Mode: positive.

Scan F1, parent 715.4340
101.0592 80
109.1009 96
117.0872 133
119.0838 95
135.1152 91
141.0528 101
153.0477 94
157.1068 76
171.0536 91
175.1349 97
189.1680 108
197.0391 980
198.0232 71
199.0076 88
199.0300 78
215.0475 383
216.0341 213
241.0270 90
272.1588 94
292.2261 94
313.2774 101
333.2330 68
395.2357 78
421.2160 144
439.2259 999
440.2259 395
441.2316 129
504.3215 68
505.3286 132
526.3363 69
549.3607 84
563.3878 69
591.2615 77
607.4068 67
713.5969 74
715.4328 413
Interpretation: Fragments with one fitting formula: 109.1009 C8H13+. Elutes at 594 s.

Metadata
Sample origin: Cyanobacteria
Mass spectrometer: maXis
Project: Cyanobacteria Plate 32 33 34
